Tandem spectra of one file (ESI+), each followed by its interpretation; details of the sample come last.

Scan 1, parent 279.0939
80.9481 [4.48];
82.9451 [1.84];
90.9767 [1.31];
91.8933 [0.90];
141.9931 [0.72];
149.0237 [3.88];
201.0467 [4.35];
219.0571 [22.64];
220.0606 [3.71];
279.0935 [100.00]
Tentative composition C18H16OP+. It comes off at 239 s.

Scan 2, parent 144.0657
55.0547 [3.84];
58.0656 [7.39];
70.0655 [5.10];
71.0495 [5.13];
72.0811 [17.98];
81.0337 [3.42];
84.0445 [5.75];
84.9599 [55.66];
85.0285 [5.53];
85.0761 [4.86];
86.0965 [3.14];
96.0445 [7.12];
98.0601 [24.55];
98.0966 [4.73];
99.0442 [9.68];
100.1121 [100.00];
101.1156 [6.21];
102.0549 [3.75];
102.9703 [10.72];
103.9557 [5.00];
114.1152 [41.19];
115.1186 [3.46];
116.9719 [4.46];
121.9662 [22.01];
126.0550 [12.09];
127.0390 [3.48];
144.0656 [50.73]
Ion formula C6H10NO3+; adduct and structure open. This ion alone may not settle the call. Much of the strong signal is not assigned to this ion. It comes off at 228 s.

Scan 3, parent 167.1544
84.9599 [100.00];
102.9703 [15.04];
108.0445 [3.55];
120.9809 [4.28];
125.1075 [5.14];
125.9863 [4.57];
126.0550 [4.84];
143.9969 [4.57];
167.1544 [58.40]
Tentative composition C10H19N2+. This ion alone may not settle the call. Much of the strong signal is not assigned to this ion. It comes off at 235 s.

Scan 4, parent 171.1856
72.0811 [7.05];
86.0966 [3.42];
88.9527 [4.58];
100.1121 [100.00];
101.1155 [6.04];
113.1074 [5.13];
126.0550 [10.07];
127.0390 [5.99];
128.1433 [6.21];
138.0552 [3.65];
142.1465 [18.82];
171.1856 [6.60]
C10H23N2+; most likely C10H22N2 as [M+H]+. No structure assigned. (p = 0.88). It comes off at 237 s.
Peak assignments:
  72.0811 C4H10N+
  100.1121 C6H14N+
  113.1074 C6H13N2+
  128.1433 C8H18N+
  171.1856 C10H23N2+ precursor

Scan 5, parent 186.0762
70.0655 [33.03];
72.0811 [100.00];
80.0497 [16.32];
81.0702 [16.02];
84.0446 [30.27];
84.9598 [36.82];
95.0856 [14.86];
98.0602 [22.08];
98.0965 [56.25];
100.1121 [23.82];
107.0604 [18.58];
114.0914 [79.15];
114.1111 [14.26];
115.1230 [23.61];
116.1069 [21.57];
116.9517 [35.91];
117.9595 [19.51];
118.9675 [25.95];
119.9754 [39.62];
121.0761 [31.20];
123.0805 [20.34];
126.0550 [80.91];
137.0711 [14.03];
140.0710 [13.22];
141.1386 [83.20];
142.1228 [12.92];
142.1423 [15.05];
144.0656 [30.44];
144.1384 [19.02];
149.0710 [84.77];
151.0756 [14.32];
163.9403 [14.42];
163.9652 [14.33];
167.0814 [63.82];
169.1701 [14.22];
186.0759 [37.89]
Tentative composition C8H12NO4+. It comes off at 239 s.

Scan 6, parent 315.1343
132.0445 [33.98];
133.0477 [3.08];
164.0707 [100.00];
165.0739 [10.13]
[M+H]+ of C17H18N2O4, probably COC(=O)Nc1ccc(Cc2ccc(NC(=O)OC)cc2)cc1. (p = 0.74). It comes off at 250 s.
Peak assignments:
  132.0445 C8H6NO+
  164.0707 C9H10NO2+ (*Cc1ccc(NC(=O)OC)cc1)
Possible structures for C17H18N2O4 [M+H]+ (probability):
  COC(=O)Nc1ccc(Cc2ccc(NC(=O)OC)cc2)cc1, p=0.74
  other, p=0.26

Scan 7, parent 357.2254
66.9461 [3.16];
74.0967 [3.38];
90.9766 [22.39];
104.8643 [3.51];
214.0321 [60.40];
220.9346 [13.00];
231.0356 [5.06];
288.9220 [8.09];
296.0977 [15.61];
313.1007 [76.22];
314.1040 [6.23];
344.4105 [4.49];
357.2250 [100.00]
Tentative composition C17H34NaO6+. This ion alone may not settle the call. Much of the strong signal is not assigned to this ion. It comes off at 233 s.

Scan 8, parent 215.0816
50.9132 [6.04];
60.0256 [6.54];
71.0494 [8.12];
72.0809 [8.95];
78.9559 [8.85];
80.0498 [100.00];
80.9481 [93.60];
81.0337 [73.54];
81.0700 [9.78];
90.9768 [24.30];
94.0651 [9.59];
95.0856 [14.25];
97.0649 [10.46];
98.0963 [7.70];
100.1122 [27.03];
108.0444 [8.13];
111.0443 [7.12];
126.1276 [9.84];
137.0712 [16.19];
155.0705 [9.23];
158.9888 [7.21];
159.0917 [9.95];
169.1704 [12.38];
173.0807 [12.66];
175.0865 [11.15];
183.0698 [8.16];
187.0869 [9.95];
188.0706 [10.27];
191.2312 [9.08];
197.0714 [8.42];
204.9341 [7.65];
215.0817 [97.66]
Ion formula C12H11N2O2+; adduct and structure open. A better scan would help confirm this. It comes off at 248 s.

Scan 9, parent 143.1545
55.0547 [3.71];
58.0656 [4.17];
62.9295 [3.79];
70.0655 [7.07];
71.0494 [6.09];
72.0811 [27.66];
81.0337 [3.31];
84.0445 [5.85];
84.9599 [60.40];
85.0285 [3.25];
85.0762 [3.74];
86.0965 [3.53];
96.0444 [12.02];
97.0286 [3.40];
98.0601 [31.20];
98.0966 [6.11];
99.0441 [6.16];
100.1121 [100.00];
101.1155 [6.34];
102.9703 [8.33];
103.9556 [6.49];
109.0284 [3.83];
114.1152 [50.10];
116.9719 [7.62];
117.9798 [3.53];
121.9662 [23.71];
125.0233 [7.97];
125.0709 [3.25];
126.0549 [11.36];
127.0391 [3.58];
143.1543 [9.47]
C8H19N2+; most likely C8H18N2 as [M+H]+. No structure assigned. (p = 0.81). It comes off at 251 s.
Peak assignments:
  58.0656 C3H8N+
  70.0655 C4H8N+
  72.0811 C4H10N+
  98.0966 C6H12N+
  100.1121 C6H14N+
  143.1543 C8H19N2+ precursor

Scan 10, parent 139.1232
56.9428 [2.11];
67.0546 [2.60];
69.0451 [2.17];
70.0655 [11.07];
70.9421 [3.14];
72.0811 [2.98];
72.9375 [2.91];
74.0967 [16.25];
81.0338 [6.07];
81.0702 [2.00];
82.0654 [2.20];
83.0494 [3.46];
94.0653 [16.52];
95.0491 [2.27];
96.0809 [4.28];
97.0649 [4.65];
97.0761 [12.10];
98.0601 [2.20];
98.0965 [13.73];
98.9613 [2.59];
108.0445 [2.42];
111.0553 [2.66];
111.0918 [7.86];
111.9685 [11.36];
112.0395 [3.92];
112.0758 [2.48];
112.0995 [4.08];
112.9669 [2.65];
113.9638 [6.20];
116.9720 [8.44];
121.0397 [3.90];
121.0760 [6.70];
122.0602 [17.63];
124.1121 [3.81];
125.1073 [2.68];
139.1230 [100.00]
Tentative composition C8H15N2+. It comes off at 246 s.

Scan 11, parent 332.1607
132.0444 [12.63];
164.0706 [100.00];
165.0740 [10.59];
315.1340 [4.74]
[M+NH4]+ of C17H18N2O4, probably COC(=O)Nc1ccc(Cc2ccc(NC(=O)OC)cc2)cc1. Likely class: Benzene and substituted derivatives. (p = 0.80). It comes off at 249 s.
Peak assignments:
  132.0444 C8H6NO+
  164.0706 C9H10NO2+ (*Cc1ccc(NC(=O)OC)cc1)
  315.1340 C17H19N2O4+
Possible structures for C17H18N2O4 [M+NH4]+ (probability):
  COC(=O)Nc1ccc(Cc2ccc(NC(=O)OC)cc2)cc1, p=0.80
  other, p=0.20

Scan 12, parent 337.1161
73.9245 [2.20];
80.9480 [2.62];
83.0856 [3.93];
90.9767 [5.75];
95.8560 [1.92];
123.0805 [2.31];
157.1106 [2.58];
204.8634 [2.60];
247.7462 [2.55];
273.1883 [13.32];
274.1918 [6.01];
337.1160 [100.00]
Tentative composition C17H18N2NaO4+. This ion alone may not settle the call. It comes off at 250 s.

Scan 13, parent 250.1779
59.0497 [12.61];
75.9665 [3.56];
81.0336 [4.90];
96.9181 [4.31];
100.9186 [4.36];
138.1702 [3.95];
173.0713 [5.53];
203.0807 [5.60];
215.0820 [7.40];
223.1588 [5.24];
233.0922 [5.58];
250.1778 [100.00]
Ion formula C13H25NNaO2+; adduct and structure open. This ion alone may not settle the call. It comes off at 231 s.

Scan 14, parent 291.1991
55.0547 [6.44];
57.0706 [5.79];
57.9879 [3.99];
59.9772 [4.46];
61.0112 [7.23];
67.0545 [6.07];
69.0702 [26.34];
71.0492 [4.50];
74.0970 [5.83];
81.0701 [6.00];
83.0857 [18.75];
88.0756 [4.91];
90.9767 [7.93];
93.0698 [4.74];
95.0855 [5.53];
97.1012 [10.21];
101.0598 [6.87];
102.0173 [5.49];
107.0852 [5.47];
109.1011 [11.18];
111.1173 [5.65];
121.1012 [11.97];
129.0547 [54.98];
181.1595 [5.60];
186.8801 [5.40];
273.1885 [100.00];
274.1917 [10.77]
C15H31O3S+; most likely C15H30O3S as [M+H]+. No structure assigned. (p = 0.81). It comes off at 252 s.
Peak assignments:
  55.0547 C4H7+
  57.0706 C4H9+
  61.0112 C2H5S+
  67.0545 C5H7+
  69.0702 C5H9+
  71.0492 C4H7O+
  81.0701 C6H9+
  83.0857 C6H11+
  93.0698 C7H9+
  95.0855 C7H11+
  97.1012 C7H13+
  101.0598 C5H9O2+
  107.0852 C8H11+
  109.1011 C8H13+
  111.1173 C8H15+
  121.1012 C9H13+
  129.0547 C6H9O3+
  181.1595 C12H21O+
  273.1885 C15H29O2S+

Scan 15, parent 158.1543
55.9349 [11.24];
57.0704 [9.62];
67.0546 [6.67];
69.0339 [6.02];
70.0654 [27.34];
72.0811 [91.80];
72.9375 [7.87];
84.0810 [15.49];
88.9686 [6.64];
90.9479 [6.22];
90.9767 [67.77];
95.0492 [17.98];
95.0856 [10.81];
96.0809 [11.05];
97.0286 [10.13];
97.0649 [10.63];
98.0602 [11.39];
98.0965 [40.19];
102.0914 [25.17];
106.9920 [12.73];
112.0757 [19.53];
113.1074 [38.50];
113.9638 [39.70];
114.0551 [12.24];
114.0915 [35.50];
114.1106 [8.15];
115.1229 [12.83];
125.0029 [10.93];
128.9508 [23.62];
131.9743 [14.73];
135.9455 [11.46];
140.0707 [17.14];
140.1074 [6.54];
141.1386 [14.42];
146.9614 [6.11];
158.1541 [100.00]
C9H20NO+; most likely C9H19NO as [M+H]+. No structure assigned. It comes off at 253 s.

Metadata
Source: Homo sapiens
Mass spectrometer: Q Exactive
Material: human milk
